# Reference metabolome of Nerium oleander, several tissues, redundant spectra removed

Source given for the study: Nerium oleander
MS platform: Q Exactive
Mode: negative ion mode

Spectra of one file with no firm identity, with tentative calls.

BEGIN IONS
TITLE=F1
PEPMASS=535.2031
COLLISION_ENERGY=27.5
59.014 100 C2H3O2-
71.014 30 C3H3O2-
85.029 8 C4H5O2-
89.024 39 C3H5O3-
99.045 6 C5H7O2-
101.024 15 C4H5O3-
113.024 13 C5H5O3-
119.035 15 C4H7O4-
161.045 4
179.056 12 C6H11O6-
207.139 55 C13H19O2-
251.128 10 C14H19O4-
311.151 7 C16H23O6-
387.202 18 C19H31O8-
431.190 10
491.213 20 C22H35O12- loss of CO2
493.228 3
END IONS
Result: Tentative composition C23H35O14-.

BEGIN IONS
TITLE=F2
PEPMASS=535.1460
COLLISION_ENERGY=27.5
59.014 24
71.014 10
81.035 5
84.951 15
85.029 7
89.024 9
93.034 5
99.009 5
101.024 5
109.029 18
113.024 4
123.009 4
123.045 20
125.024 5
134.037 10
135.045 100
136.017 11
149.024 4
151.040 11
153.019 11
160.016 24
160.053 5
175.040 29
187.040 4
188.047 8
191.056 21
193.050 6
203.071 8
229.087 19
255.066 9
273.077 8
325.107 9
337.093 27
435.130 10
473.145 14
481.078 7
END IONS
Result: Candidate ion formulas, none certain: C25H27O13- 0.57. Top candidate: [M-H]- of C25H28O13. If C25H27O13-: assigned ions: 473.145 C24H25O10-, 435.130 C21H23O10-, 337.093 C16H17O8-, 325.107 C19H17O5-, 273.077 C15H13O5-, 255.066 C15H11O4-, 229.087 C14H13O3-, 203.071 C12H11O3-, 193.050 C10H9O4-, 191.056 C7H11O6-, 187.040 C11H7O3-, 175.040 C10H7O3-, 153.019 C7H5O4-, 151.040 C8H7O3-, 135.045 C8H7O2-, 125.024 C6H5O3-, 123.045 C7H7O2-, 113.024 C5H5O3-, 109.029 C6H5O2-, 101.024 C4H5O3-, 99.009 C4H3O3-, 93.034 C6H5O-, 89.024 C3H5O3-, 85.029 C4H5O2-, 81.035 C5H5O-, 71.014 C3H3O2-, 59.014 C2H3O2-. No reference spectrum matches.

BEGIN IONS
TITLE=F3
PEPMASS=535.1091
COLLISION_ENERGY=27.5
65.003 10 C4HO-
83.014 5 C4H3O2-
107.014 22
125.024 4 C6H5O3-
135.045 83 C8H7O2-
151.004 100
287.056 49 C15H11O6-
491.120 22 C23H23O12- loss of CO2
END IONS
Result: [M-H]- of C24H24O14; a weak lead is O=C(O)CC(=O)OCC1OC(Oc2cc(O)c3c(c2)OC(c2ccc(O)c(O)c2)CC3=O)C(O)C(O)C1O or something close to it. Class: Flavonoids.
Candidates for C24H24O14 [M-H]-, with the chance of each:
O=C(O)CC(=O)OCC1OC(Oc2cc(O)c3c(c2)OC(c2ccc(O)c(O)c2)CC3=O)C(O)C(O)C1O (0.32)
O=C(O)CC(=O)OCC1OC(Oc2cc(C3CC(=O)c4c(O)cc(O)cc4O3)ccc2O)C(O)C(O)C1O (in silico) (0.06)
not listed (0.62)

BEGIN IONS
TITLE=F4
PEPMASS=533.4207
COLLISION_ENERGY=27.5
59.014 100 C2H3O2-
END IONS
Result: Tentative composition C33H57O5-.

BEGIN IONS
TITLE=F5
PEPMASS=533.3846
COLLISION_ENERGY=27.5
59.014 100 C2H3O2-
473.325 3
END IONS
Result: Tentative composition C32H53O6-.

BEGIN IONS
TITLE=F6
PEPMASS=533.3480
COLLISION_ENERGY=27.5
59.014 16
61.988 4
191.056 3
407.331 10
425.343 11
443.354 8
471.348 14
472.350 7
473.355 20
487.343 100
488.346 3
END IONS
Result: Losses from the precursor: CH2O2 to 487.343. Candidate ion formulas, none certain: C31H49O7- 0.74; C32H45N4O3- 0.26. If C31H49O7-: main product ions: 487.343 C30H47O5-, 471.348 C30H47O4-, 443.354 C29H47O3-, 425.343 C29H45O2-, 407.331 C29H43O-, 59.014 C2H3O2-. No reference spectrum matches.

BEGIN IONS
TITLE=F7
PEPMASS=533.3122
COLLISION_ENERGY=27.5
59.014 80 C2H3O2-
59.985 10
61.988 9
71.014 10 C3H3O2-
71.050 72 C4H7O-
73.029 13 C3H5O2-
76.988 11 CHO4-
85.030 9 C4H5O2-
93.034 10 C6H5O-
99.045 4 C5H7O2-
101.061 15 C5H9O2-
135.045 15 C8H7O2-
189.128 12 C13H17O-
191.056 58 C7H11O6-
239.181 5 C18H23-
255.174 5
279.176 12 C20H23O-
309.221 5
321.221 22 C23H29O-
339.234 12 C23H31O2-
351.232 37 C24H31O2-
369.243 12 C24H33O3-
395.296 41 C27H39O2-
405.281 29
407.296 91 C28H39O2-
409.276 11 C27H37O3-
423.291 46 C28H39O3-
425.306 87 C28H41O3-
449.269 13 C29H37O4- loss of CH8O4
453.303 13
455.317 98 C29H43O4- loss of CH2O4
467.280 100 C29H39O5- loss of CH6O3
487.307 8 C29H43O6- loss of CH2O2
497.293 22
499.270 13 C29H39O7- loss of CH6O
533.312 29 precursor
END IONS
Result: Tentative composition C30H45O8-.

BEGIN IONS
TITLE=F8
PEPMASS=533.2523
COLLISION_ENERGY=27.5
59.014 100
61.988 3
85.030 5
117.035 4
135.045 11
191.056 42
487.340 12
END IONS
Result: Low-mass fragments fit 59.014 C2H3O2-. Candidate ion formulas, none certain: C32H37O7- 0.31. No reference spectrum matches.

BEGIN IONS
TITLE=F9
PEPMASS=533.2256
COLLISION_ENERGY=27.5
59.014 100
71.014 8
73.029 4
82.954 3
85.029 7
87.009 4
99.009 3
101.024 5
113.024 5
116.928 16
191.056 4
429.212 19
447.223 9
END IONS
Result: Low-mass fragments fit 113.024 C5H5O3-, 101.024 C4H5O3-, 85.029 C4H5O2-, 71.014 C3H3O2-, 59.014 C2H3O2-. No formula scored well. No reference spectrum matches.

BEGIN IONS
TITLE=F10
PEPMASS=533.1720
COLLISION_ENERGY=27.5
85.029 11 C4H5O2-
93.034 3
191.056 100 C7H11O6-
END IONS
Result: Tentative composition C19H33O17-.

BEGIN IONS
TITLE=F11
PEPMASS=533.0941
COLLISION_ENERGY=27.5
59.014 5 C2H3O2-
96.960 12
133.029 11 C8H5O2-
151.004 7
175.040 4 C10H7O3-
191.056 4
285.040 100 C15H9O6-
489.104 19 C23H21O12- loss of CO2
END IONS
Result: [M-H]- of C24H22O14; probably Luteolin 7-O-(6''-malonylglucoside), O=C(O)CC(=O)OCC1OC(Oc2cc(O)c3c(=O)cc(-c4ccc(O)c(O)c4)oc3c2)C(O)C(O)C1O or a near isomer.

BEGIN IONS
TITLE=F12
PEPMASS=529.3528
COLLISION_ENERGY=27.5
59.014 100 C2H3O2-
191.056 12 C7H11O6-
END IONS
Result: Tentative composition C32H49O6-.

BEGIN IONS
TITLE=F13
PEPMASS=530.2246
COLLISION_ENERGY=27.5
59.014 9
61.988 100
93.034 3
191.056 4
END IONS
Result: Low-mass fragments fit 59.014 C2H3O2-. Candidate ion formulas, none certain: C24H36NO12- 0.45. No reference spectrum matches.

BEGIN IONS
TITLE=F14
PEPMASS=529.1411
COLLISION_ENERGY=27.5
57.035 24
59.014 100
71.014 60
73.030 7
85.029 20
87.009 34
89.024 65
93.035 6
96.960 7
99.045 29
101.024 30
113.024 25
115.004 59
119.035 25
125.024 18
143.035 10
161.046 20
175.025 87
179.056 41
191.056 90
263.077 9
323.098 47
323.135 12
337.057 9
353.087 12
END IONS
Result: Low-mass fragments fit 161.046 C6H9O5-, 143.035 C6H7O4-, 125.024 C6H5O3-, 119.035 C4H7O4-, 115.004 C4H3O4-, 113.024 C5H5O3-, 101.024 C4H5O3-, 99.045 C5H7O2-, 93.035 C6H5O-, 89.024 C3H5O3-, 87.009 C3H3O3-, 85.029 C4H5O2-, 73.030 C3H5O2-, 71.014 C3H3O2-, 59.014 C2H3O2-, 57.035 C3H5O-. Often a marker: 161.046 (hexose fragment), 113.024 (hexuronic acid or hexose fragment), 89.024 (lactate); isomers are possible. Candidate ion formulas, none certain: C19H29O17- 0.46; C20H25N4O13- 0.23. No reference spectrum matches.

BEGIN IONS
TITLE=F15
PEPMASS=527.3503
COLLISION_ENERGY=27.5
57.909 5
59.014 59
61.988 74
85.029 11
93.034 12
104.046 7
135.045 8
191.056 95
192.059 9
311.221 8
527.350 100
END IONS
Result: Low-mass fragments fit 93.034 C6H5O-, 85.029 C4H5O2-, 59.014 C2H3O2-. No formula scored well. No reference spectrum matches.

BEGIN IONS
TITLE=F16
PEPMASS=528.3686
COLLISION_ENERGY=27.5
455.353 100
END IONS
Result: Candidate ion formulas, none certain: C32H50NO5- 0.81. Top candidate: [M-H]- of C32H51NO5. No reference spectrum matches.
